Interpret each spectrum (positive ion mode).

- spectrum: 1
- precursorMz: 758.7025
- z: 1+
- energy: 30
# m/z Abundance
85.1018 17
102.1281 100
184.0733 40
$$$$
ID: Small ions: 102.1281 C6H16N+, 85.1018 C6H13+. Elutes at 24.0 min.

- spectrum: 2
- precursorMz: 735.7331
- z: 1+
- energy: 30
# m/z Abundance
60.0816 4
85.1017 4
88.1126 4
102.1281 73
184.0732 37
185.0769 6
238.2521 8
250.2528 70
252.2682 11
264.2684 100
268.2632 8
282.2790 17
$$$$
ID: Small ions: 102.1281 C6H16N+. Tentative formulas, best first: C47H95N2O3+ (83% of fragment height). Elutes at 24.1 min.

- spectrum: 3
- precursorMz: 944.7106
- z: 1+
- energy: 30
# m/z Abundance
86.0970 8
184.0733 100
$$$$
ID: Likely formula C56H98NO8P ([M+H]+, ion C56H99NO8P+). Elutes at 24.1 min.
Peak assignments: 184.0733 C5H15NO4P+; 86.0970 C5H12N+

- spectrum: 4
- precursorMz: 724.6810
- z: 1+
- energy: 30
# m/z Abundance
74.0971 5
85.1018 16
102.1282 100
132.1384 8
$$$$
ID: Tentative composition C45H90NO5+. Elutes at 24.2 min.
Peak assignments: 85.1018 C6H13+

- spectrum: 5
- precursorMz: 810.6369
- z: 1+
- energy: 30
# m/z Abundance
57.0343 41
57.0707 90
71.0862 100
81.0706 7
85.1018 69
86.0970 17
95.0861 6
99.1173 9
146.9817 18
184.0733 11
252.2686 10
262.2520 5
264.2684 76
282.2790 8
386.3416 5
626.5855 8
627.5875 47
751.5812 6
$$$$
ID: Tentative composition C47H89NO7P+. This spectrum alone may not be enough to confirm it. Elutes at 24.1 min.
Peak assignments: 386.3416 C26H44NO+; 282.2790 C18H36NO+; 264.2684 C18H34N+; 262.2520 C18H32N+; 252.2686 C17H34N+; 184.0733 C5H15NO4P+; 99.1173 C7H15+; 95.0861 C7H11+; 86.0970 C5H12N+; 85.1018 C6H13+; 81.0706 C6H9+; 71.0862 C5H11+; 57.0707 C4H9+; 57.0343 C3H5O+

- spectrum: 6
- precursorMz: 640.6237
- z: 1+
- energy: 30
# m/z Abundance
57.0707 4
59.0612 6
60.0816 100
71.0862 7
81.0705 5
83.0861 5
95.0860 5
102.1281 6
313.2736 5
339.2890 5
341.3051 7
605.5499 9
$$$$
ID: Tentative formulas, best first: C40H82NO4+ (81% of fragment height). Under C40H82NO4+: assigned ions: 341.3051 C21H41O3+, 339.2890 C21H39O3+, 313.2736 C19H37O3+, 95.0860 C7H11+, 83.0861 C6H11+, 81.0705 C6H9+, 71.0862 C5H11+, 57.0707 C4H9+. Elutes at 24.1 min.

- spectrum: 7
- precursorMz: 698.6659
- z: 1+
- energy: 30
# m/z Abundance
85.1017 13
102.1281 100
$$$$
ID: Tentative composition C43H88NO5+. Elutes at 24.3 min.
Peak assignments: 85.1017 C6H13+

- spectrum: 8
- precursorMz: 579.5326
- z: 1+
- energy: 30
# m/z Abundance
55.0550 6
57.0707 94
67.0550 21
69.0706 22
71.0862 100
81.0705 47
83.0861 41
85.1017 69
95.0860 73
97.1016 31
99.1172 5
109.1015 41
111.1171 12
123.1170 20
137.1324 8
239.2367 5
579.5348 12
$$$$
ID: Likely formula C37H72O5 ([M+H-H2O]+, ion C37H71O4+). Elutes at 24.3 min.
Peak assignments: 579.5348 precursor; 239.2367 C16H31O+; 137.1324 C10H17+; 123.1170 C9H15+; 111.1171 C8H15+; 109.1015 C8H13+; 99.1172 C7H15+; 97.1016 C7H13+; 95.0860 C7H11+; 85.1017 C6H13+; 83.0861 C6H11+; 81.0705 C6H9+; 71.0862 C5H11+; 69.0706 C5H9+; 67.0550 C5H7+; 57.0707 C4H9+; 55.0550 C4H7+

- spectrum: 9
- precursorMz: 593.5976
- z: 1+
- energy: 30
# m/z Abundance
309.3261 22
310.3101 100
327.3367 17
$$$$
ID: [M+H]+ of C38H76N2O2; probably CCCCCCCCCCCCCCCCCC(=O)NCCNC(=O)CCCCCCCCCCCCCCCCC or a near isomer. Likely class: Fatty Acyls. Elutes at 24.1 min.
Peak assignments: 327.3367 C20H43N2O+; 310.3101 C20H40NO+; 309.3261 C20H41N2+
Structure candidates for C38H76N2O2 [M+H]+, most likely first: CCCCCCCCCCCCCCCCCC(=O)NCCNC(=O)CCCCCCCCCCCCCCCCC 75%; something else 25%

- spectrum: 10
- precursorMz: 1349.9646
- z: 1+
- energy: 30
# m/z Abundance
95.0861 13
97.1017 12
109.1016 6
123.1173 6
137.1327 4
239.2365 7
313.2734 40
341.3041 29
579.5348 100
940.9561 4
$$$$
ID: Small ions: 123.1173 C9H15+, 109.1016 C8H13+, 97.1017 C7H13+, 95.0861 C7H11+. Elutes at 24.4 min.

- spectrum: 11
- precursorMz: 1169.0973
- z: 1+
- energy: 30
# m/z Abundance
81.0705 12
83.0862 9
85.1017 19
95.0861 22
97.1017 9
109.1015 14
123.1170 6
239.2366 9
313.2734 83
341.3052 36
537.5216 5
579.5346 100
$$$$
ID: Small ions: 123.1170 C9H15+, 109.1015 C8H13+, 97.1017 C7H13+, 95.0861 C7H11+, 85.1017 C6H13+, 83.0862 C6H11+, 81.0705 C6H9+. Elutes at 24.4 min.

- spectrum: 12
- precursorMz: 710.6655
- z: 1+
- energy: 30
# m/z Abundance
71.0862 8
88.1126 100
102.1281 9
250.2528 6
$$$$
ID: Tentative composition C44H88NO5+. Elutes at 24.5 min.
Peak assignments: 250.2528 C17H32N+; 71.0862 C5H11+

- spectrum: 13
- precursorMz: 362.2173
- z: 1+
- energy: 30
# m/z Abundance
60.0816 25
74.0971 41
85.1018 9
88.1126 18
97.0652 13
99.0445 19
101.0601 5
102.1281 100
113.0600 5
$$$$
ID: Tentative composition C17H32NO7+. The spectrum may be mixed. Elutes at 24.2 min.
Peak assignments: 113.0600 C6H9O2+; 101.0601 C5H9O2+; 99.0445 C5H7O2+; 97.0652 C6H9O+; 85.1018 C6H13+

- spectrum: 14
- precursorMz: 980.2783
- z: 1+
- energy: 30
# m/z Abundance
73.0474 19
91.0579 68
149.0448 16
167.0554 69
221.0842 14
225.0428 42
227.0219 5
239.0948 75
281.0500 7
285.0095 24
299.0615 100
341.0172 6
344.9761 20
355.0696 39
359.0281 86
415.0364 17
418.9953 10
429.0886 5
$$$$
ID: Likely siloxane background ion. Elutes at 24.3 min.

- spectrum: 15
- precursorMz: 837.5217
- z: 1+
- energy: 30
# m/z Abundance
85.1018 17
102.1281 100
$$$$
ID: Small ions: 102.1281 C6H16N+, 85.1018 C6H13+. Elutes at 24.2 min.

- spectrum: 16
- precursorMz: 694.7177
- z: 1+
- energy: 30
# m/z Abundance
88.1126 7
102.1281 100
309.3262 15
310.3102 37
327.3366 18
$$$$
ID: Tentative formulas, best first: C44H92N3O2+ (96% of fragment height). Under C44H92N3O2+: main product ions: 327.3366 C20H43N2O+, 310.3102 C20H40NO+, 309.3262 C20H41N2+, 102.1281 C6H16N+, 88.1126 C5H14N+. Elutes at 24.1 min.

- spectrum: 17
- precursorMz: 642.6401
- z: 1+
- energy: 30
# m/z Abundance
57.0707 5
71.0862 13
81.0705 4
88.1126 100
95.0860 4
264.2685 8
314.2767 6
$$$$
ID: Tentative formulas, best first: C40H84NO4+ (73% of fragment height). Under C40H84NO4+: main product ions: 264.2685 C18H34N+, 95.0860 C7H11+, 81.0705 C6H9+, 71.0862 C5H11+, 57.0707 C4H9+. Elutes at 24.4 min.

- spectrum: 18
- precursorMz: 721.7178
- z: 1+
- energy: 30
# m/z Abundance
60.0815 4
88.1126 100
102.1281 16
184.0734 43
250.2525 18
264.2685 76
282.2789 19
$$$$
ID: Small ions: 102.1281 C6H16N+, 88.1126 C5H14N+. Elutes at 24.2 min.

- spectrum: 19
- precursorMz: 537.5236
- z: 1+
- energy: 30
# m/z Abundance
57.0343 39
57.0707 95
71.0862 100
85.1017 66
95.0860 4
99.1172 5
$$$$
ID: Tentative composition C35H69O3+. Elutes at 24.4 min.
Peak assignments: 99.1172 C7H15+; 95.0860 C7H11+; 85.1017 C6H13+; 71.0862 C5H11+; 57.0707 C4H9+; 57.0343 C3H5O+

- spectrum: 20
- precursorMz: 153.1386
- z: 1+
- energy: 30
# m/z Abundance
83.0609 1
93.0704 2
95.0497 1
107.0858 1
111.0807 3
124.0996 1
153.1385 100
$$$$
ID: Tentative composition C9H17N2+. Elutes at 24.0 min.
Peak assignments: 153.1385 precursor; 107.0858 C8H11+; 93.0704 C7H9+; 83.0609 C4H7N2+

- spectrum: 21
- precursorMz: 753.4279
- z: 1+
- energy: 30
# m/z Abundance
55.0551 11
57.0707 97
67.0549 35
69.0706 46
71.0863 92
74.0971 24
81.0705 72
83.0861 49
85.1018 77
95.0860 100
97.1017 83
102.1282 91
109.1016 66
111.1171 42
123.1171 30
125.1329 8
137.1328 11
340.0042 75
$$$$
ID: Small ions: 137.1328 C10H17+, 125.1329 C9H17+, 123.1171 C9H15+, 111.1171 C8H15+, 109.1016 C8H13+, 102.1282 C6H16N+, 97.1017 C7H13+, 95.0860 C7H11+, 85.1018 C6H13+, 83.0861 C6H11+, 81.0705 C6H9+, 74.0971 C4H12N+, 71.0863 C5H11+, 69.0706 C5H9+, 67.0549 C5H7+. Elutes at 24.2 min.

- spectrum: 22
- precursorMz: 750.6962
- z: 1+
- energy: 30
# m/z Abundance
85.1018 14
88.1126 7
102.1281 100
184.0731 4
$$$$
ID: Tentative composition C47H92NO5+. Elutes at 24.2 min.
Peak assignments: 85.1018 C6H13+

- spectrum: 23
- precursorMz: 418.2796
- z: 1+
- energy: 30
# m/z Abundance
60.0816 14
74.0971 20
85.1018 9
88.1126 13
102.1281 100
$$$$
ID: Tentative composition C21H40NO7+. This spectrum alone may not be enough to confirm it. Elutes at 24.4 min.
Peak assignments: 85.1018 C6H13+

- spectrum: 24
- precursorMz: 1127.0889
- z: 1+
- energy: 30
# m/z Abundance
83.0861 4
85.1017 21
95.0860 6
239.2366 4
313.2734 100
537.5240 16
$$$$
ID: Likely the lipid MG 32:0 (C35H70O4, [2M+NH4]+). This ion alone may not settle the call. Elutes at 24.4 min.
Peak assignments: 313.2734 C19H37O3+; 239.2366 C16H31O+; 95.0860 C7H11+; 85.1017 C6H13+; 83.0861 C6H11+

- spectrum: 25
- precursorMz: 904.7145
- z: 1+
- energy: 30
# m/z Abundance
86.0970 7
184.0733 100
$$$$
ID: Likely formula C54H98NO7P ([M+H]+, ion C54H99NO7P+). Elutes at 24.1 min.
Peak assignments: 184.0733 C5H15NO4P+; 86.0970 C5H12N+

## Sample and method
Sample origin: Homo sapiens
Acquired on: Thermo Q Exactive Orbitrap
Study design: Untargeted lipidomics of MiaPaCa-2 pancreatic cancer cells compared between control and cystine limitation stress adapted (CLSA) cells. The study asks how chronic cystine limitation reprograms lipid metabolism.
Preparation in this study: Cells scraped, lipids extracted with methanol/MTBE/water, upper phase dried; reversed-phase C18 LC on Thermo Q Exactive Orbitrap with positive/negative polarity switching.
Sample: strain: MiaPaCa-2; extract: methanol/MTBE/water lipid extraction (upper MTBE phase); material: pancreatic cancer cells; chromatography: Reversed phase; Cadenza CD-C18 HPLC column (3.0 μm) 2.0 mm i.d. x 150 mm length (Imtakt, CD025)
Study: The effects of cystine limitation stress adaptation (CLSA) to lipidomics changes in pancreatic cancer cells
